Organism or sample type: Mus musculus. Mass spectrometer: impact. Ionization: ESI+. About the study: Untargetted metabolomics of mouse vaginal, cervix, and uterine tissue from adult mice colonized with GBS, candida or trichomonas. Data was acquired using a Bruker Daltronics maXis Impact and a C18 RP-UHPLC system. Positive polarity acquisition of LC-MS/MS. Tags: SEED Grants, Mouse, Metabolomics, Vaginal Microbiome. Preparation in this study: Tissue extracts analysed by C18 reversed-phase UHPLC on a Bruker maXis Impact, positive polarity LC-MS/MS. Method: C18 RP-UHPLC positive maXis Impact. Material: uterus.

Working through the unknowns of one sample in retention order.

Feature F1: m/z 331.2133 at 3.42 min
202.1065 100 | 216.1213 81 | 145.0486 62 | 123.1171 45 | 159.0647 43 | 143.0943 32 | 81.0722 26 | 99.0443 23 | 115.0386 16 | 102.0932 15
Fragments with one fitting formula: 123.1171 C9H15+, 115.0386 C5H7O3+. No confident formula. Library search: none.

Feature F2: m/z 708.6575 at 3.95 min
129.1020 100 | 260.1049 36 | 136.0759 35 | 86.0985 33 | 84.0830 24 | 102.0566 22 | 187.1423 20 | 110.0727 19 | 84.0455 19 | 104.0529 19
Fragments with one fitting formula: 84.0455 C4H6NO+. Often a marker: 84.0455 (glutamate or glutamine fragment); isomers are possible. No confident formula. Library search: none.

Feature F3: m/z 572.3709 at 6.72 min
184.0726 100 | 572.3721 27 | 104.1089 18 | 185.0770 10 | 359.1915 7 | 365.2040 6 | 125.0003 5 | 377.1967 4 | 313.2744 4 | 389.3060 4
A weak lead: LPC 22:4, C30H54NO7P, [M+H]+. Confidence 0.51.
Annotated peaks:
- 125.0003 C2H6O4P+
- 313.2744 C19H37O3+
- 389.3060 C25H41O3+

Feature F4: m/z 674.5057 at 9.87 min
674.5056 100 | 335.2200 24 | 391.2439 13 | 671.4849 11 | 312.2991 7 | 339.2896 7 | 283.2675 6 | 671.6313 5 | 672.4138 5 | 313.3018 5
Best ion formula, uncertain: C39H70NaO7+. What was isolated is the M+1 isotope of that ion.

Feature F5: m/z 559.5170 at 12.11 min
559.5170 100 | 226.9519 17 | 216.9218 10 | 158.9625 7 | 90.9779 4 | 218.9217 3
Reads as inorganic or metal-containing ion. Confidence 0.80.
